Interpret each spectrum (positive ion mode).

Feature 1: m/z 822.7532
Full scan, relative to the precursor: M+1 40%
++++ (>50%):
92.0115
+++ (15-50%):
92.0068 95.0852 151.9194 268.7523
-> The ion is C51H100NO6+. A better scan would help confirm this. RT 1082 s. Collision energy 30.

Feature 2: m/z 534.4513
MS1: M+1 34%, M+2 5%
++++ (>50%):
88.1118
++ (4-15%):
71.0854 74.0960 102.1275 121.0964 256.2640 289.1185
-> Tentative formulas, best first: C33H60NO4+ (score 0.89, explains 72%). If C33H60NO4+: fragment formulas: 102.1275 C6H16N+, 88.1118 C5H14N+, 74.0960 C4H12N+, 71.0854 C5H11+. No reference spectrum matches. RT 1082 s. Collision energy 30.

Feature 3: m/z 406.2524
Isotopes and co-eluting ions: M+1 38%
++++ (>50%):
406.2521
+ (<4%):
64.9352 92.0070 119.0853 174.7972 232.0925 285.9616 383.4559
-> Tentative composition C30H32N+. A better scan would help confirm this. RT 1085 s. Collision energy 30.

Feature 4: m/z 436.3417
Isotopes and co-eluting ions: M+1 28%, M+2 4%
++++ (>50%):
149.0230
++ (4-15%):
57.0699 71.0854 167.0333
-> Ion C26H46NO4+, likely [M+NH4]+ of C26H42O4; structure open. Class: Benzene and substituted derivatives. Estimated probability 0.93. RT 1086 s. Collision energy 30.
Structure candidates for C26H42O4 [M+NH4]+, most likely first: Dinonyl phthalate, CCCCCCCCCOC(=O)c1ccccc1C(=O)OCCCCCCCCC, p=0.11; Octyl decyl phthalate, CCCCCCCCCCOC(=O)c1ccccc1C(=O)OCCCCCCCC, p=0.05; 1-O-heptyl 2-O-undecyl benzene-1,2-dicarboxylate, CCCCCCCCCCCOC(=O)c1ccccc1C(=O)OCCCCCCC, p=0.04; bis(2-ethylheptyl) benzene-1,2-dicarboxylate, CCCCCC(CC)COC(=O)c1ccccc1C(=O)OCC(CC)CCCCC, p=0.03; something else, p=0.77
Annotated peaks: 57.0699 C4H9+; 71.0854 C5H11+; 149.0230 C8H5O3+; 167.0333 C8H7O4+

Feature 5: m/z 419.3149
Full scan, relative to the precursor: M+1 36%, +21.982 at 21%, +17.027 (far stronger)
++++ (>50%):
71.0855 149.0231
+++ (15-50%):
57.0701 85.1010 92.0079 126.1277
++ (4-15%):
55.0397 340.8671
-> Ion C26H43O4+, likely [M+H]+ of C26H42O4; structure open. Class: Benzene and substituted derivatives. Estimated probability 0.96. RT 1086 s. Collision energy 30.
Structure candidates for C26H42O4 [M+H]+, most likely first: Diisononyl phthalate, CC(C)CCCCCCOC(=O)c1ccccc1C(=O)OCCCCCCC(C)C, p=0.30; Bis(3,5,5-trimethylhexyl) phthalate, CC(CCOC(=O)c1ccccc1C(=O)OCCC(C)CC(C)(C)C)CC(C)(C)C, p=0.05; bis(2,4-dimethylheptyl) benzene-1,2-dicarboxylate, CCCC(C)CC(C)COC(=O)c1ccccc1C(=O)OCC(C)CC(C)CCC, p=0.03; something else, p=0.62
Annotated peaks: 57.0701 C4H9+; 71.0855 C5H11+; 85.1010 C6H13+; 149.0231 C8H5O3+

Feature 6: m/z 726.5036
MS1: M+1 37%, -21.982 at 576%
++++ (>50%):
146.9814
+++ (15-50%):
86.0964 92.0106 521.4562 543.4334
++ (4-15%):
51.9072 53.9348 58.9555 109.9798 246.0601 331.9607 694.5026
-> Ion C38H74NNaO8P+, likely [M+Na]+ of C38H74NO8P; structure open. Class: Glycerophospholipids. Estimated probability 0.88. RT 1086 s. Collision energy 30.
Annotated peaks: 86.0964 C5H12N+; 92.0106 C3H3NNaO+; 146.9814 C2H5NaO4P+; 521.4562 C33H61O4+

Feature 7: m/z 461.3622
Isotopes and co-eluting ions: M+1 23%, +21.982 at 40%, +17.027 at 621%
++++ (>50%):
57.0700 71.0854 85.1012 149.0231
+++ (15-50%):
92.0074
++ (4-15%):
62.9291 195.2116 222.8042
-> Tentatively CC(C)CCCCCCCCOC(=O)c1ccccc1C(=O)OCCCCCCCC(C)C or a related isomer (C29H48O4, [M+H]+). Class: Benzene and substituted derivatives. Estimated probability 0.51. RT 1087 s. Collision energy 30.
Structure candidates for C29H48O4 [M+H]+, most likely first: CC(C)CCCCCCCCOC(=O)c1ccccc1C(=O)OCCCCCCCC(C)C, p=0.16; 1-O-decyl 2-O-undecyl benzene-1,2-dicarboxylate, CCCCCCCCCCCOC(=O)c1ccccc1C(=O)OCCCCCCCCCC, p=0.08; CC(C)CCCCCCCCCCOC(=O)c1ccccc1C(=O)OCCCCCC(C)C, p=0.05; 1-O-decyl 2-O-(9-methyldecyl) benzene-1,2-dicarboxylate, CCCCCCCCCCOC(=O)c1ccccc1C(=O)OCCCCCCCCC(C)C, p=0.04; 2-O-(8-methylnonyl) 1-O-undecyl benzene-1,2-dicarboxylate, CCCCCCCCCCCOC(=O)c1ccccc1C(=O)OCCCCCCCC(C)C, p=0.03; something else, p=0.64
Annotated peaks: 57.0700 C4H9+; 71.0854 C5H11+; 85.1012 C6H13+; 149.0231 C8H5O3+

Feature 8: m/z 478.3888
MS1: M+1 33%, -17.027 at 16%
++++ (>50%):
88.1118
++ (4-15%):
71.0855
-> Tentative composition C29H52NO4+. Estimated probability 0.74. RT 1088 s. Collision energy 30.
Annotated peaks: 71.0855 C5H11+; 88.1118 C5H14N+

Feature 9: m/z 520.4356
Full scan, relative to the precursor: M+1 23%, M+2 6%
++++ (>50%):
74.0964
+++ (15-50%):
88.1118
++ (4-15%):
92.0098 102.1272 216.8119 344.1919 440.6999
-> Tentative composition C32H58NO4+. Estimated probability 0.65. RT 1088 s. Collision energy 30.

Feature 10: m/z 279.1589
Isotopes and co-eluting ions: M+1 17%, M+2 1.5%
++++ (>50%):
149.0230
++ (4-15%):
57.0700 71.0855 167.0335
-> [M+H]+ of C16H22O4; best candidate, uncertain: MEHP, CCCCC(CC)COC(=O)c1ccccc1C(=O)O. Estimated probability 0.67. RT 1089 s. Collision energy 30.
Structure candidates for C16H22O4 [M+H]+, most likely first: MEHP, CCCCC(CC)COC(=O)c1ccccc1C(=O)O, p=0.67; Octyl hydrogen phthalate, CCCCCCCCOC(=O)c1ccccc1C(=O)O, p=0.04; something else, p=0.29
Annotated peaks: 57.0700 C4H9+; 71.0855 C5H11+; 149.0230 C8H5O3+ loss of C8H18O; 167.0335 C8H7O4+ loss of C8H16

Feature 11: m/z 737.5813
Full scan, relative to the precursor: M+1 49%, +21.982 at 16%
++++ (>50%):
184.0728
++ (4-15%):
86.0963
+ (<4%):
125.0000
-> Fragments with one fitting formula: 86.0963 C5H12N+. Tentative formulas, best first: C39H82N2O8P+ (score 0.35, explains 94%). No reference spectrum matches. RT 1090 s. Collision energy 30.

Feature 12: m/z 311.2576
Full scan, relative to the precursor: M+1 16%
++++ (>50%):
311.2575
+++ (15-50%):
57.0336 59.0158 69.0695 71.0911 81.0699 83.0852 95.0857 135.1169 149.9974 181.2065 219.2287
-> Ion C19H35O3+, likely [M+H]+ of C19H34O3; structure open. Estimated probability 0.70. RT 1091 s. Collision energy 30.
Structure candidates for C19H34O3 [M+H]+, most likely first: S-Methoprene, COC(C)(C)CCCC(C)CC=CC(C)=CC(=O)OC(C)C, p=0.30; oxiran-2-ylmethyl (Z)-hexadec-9-enoate, CCCCCCC=CCCCCCCCC(=O)OCC1CO1, p=0.07; something else, p=0.63
Annotated peaks: 57.0336 C3H5O+; 69.0695 C5H9+; 81.0699 C6H9+; 83.0852 C6H11+; 95.0857 C7H11+; 135.1169 C10H15+ loss of C9H20O3; 311.2575 C19H35O3+ precursor

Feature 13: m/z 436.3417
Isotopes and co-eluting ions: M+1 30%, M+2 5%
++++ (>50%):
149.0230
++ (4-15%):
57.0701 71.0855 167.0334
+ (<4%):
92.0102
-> Ion C26H46NO4+, likely [M+NH4]+ of C26H42O4; structure open. Estimated probability 0.93. RT 1092 s. Collision energy 30.
Structure candidates for C26H42O4 [M+NH4]+, most likely first: Dinonyl phthalate, CCCCCCCCCOC(=O)c1ccccc1C(=O)OCCCCCCCCC, p=0.11; Octyl decyl phthalate, CCCCCCCCCCOC(=O)c1ccccc1C(=O)OCCCCCCCC, p=0.05; 1-O-heptyl 2-O-undecyl benzene-1,2-dicarboxylate, CCCCCCCCCCCOC(=O)c1ccccc1C(=O)OCCCCCCC, p=0.04; bis(2-ethylheptyl) benzene-1,2-dicarboxylate, CCCCCC(CC)COC(=O)c1ccccc1C(=O)OCC(CC)CCCCC, p=0.03; something else, p=0.77
Annotated peaks: 57.0701 C4H9+; 71.0855 C5H11+; 149.0230 C8H5O3+; 167.0334 C8H7O4+

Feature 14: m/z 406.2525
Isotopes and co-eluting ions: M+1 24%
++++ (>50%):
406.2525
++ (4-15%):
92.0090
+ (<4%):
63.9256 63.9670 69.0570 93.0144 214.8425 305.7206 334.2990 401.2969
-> Tentative composition C30H32N+. A better scan would help confirm this. RT 1092 s. Collision energy 30.

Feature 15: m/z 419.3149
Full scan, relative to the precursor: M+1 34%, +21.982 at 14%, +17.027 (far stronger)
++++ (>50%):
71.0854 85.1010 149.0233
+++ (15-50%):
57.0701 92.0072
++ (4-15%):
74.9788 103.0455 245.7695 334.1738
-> Ion C26H43O4+, likely [M+H]+ of C26H42O4; structure open. Class: Benzene and substituted derivatives. Estimated probability 0.96. RT 1093 s. Collision energy 30.
Structure candidates for C26H42O4 [M+H]+, most likely first: Diisononyl phthalate, CC(C)CCCCCCOC(=O)c1ccccc1C(=O)OCCCCCCC(C)C, p=0.30; Bis(3,5,5-trimethylhexyl) phthalate, CC(CCOC(=O)c1ccccc1C(=O)OCCC(C)CC(C)(C)C)CC(C)(C)C, p=0.05; bis(2,4-dimethylheptyl) benzene-1,2-dicarboxylate, CCCC(C)CC(C)COC(=O)c1ccccc1C(=O)OCC(C)CC(C)CCC, p=0.03; something else, p=0.62
Annotated peaks: 57.0701 C4H9+; 71.0854 C5H11+; 85.1010 C6H13+; 149.0233 C8H5O3+

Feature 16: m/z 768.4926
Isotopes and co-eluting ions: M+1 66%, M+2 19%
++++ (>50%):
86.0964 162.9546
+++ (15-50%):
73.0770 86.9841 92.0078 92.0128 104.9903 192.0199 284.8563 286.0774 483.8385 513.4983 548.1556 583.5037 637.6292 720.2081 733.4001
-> Tentative composition C40H76KNO8P+. This ion alone may not settle the call. RT 1093 s. Collision energy 30.

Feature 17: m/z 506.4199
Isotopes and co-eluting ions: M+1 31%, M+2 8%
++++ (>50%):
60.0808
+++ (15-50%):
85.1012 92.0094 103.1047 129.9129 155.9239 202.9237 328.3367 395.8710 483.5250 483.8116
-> Tentative composition C31H56NO4+. RT 1093 s. Collision energy 30.

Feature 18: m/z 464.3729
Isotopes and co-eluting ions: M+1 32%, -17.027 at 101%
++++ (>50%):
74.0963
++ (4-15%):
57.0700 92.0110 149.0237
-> Tentative composition C28H50NO4+. Estimated probability 0.78. RT 1094 s. Collision energy 30.
Annotated peaks: 57.0700 C4H9+; 74.0963 C4H12N+; 149.0237 C8H5O3+

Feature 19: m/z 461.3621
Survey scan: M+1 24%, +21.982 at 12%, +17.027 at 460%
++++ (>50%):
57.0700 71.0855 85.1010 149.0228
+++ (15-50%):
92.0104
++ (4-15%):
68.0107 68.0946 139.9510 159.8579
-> Tentatively CC(C)CCCCCCCCOC(=O)c1ccccc1C(=O)OCCCCCCCC(C)C or a related isomer (C29H48O4, [M+H]+). Estimated probability 0.51. RT 1094 s. Collision energy 30.
Structure candidates for C29H48O4 [M+H]+, most likely first: CC(C)CCCCCCCCOC(=O)c1ccccc1C(=O)OCCCCCCCC(C)C, p=0.16; 1-O-decyl 2-O-undecyl benzene-1,2-dicarboxylate, CCCCCCCCCCCOC(=O)c1ccccc1C(=O)OCCCCCCCCCC, p=0.08; CC(C)CCCCCCCCCCOC(=O)c1ccccc1C(=O)OCCCCCC(C)C, p=0.05; 1-O-decyl 2-O-(9-methyldecyl) benzene-1,2-dicarboxylate, CCCCCCCCCCOC(=O)c1ccccc1C(=O)OCCCCCCCCC(C)C, p=0.04; 2-O-(8-methylnonyl) 1-O-undecyl benzene-1,2-dicarboxylate, CCCCCCCCCCCOC(=O)c1ccccc1C(=O)OCCCCCCCC(C)C, p=0.03; something else, p=0.64
Annotated peaks: 57.0700 C4H9+; 71.0855 C5H11+; 85.1010 C6H13+; 149.0228 C8H5O3+

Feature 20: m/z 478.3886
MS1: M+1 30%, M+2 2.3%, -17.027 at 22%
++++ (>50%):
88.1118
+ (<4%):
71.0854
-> Tentative composition C29H52NO4+. Estimated probability 0.74. RT 1095 s. Collision energy 30.
Annotated peaks: 88.1118 C5H14N+

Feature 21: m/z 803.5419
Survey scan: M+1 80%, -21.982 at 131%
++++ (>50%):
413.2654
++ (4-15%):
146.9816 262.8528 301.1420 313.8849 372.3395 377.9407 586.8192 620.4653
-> Tentative composition C48H76NaO8+. Estimated probability 0.71. RT 1095 s. Collision energy 30.
Annotated peaks: 301.1420 C18H21O4+; 413.2654 C24H38NaO4+

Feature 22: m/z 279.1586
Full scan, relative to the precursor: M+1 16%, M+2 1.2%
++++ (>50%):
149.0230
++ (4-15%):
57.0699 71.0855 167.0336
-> [M+H]+ of C16H22O4; best candidate, uncertain: MEHP, CCCCC(CC)COC(=O)c1ccccc1C(=O)O. Class: Benzene and substituted derivatives. Estimated probability 0.67. RT 1096 s. Collision energy 30.
Structure candidates for C16H22O4 [M+H]+, most likely first: MEHP, CCCCC(CC)COC(=O)c1ccccc1C(=O)O, p=0.67; Octyl hydrogen phthalate, CCCCCCCCOC(=O)c1ccccc1C(=O)O, p=0.04; something else, p=0.29
Annotated peaks: 57.0699 C4H9+; 71.0855 C5H11+; 149.0230 C8H5O3+ loss of C8H18O; 167.0336 C8H7O4+ loss of C8H16

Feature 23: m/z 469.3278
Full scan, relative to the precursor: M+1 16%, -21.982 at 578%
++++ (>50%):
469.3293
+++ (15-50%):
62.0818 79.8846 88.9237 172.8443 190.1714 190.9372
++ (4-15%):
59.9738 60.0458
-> Tentative composition C28H46NaO4+. This ion alone may not settle the call. RT 1098 s. Collision energy 30.

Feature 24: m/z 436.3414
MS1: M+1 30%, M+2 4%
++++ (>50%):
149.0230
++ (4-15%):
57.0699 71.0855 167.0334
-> Ion C26H46NO4+, likely [M+NH4]+ of C26H42O4; structure open. Class: Benzene and substituted derivatives. Estimated probability 0.93. RT 1098 s. Collision energy 30.
Structure candidates for C26H42O4 [M+NH4]+, most likely first: Dinonyl phthalate, CCCCCCCCCOC(=O)c1ccccc1C(=O)OCCCCCCCCC, p=0.11; Octyl decyl phthalate, CCCCCCCCCCOC(=O)c1ccccc1C(=O)OCCCCCCCC, p=0.05; 1-O-heptyl 2-O-undecyl benzene-1,2-dicarboxylate, CCCCCCCCCCCOC(=O)c1ccccc1C(=O)OCCCCCCC, p=0.04; bis(2-ethylheptyl) benzene-1,2-dicarboxylate, CCCCCC(CC)COC(=O)c1ccccc1C(=O)OCC(CC)CCCCC, p=0.03; something else, p=0.77
Annotated peaks: 57.0699 C4H9+; 71.0855 C5H11+; 149.0230 C8H5O3+; 167.0334 C8H7O4+

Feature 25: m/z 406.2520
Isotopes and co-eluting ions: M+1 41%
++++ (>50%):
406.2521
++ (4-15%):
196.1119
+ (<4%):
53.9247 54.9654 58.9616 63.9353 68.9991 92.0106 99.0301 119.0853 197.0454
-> [M+H]+ of C30H31N, probably diAMS, CC(C)(c1ccccc1)c1ccc(Nc2ccc(C(C)(C)c3ccccc3)cc2)cc1. RT 1098 s. Collision energy 30.

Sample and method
Organism: Mus musculus
Acquired on: Thermo Q Exactive Orbitrap
Material: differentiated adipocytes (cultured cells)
Genotype: Bckdha knockout
Time: 96 h
Treatment: iso-FA 16:0[D7] tracer
Dose: 100 uM
Strain: 3T3-L1
Cobalamin: 500 nM
Title: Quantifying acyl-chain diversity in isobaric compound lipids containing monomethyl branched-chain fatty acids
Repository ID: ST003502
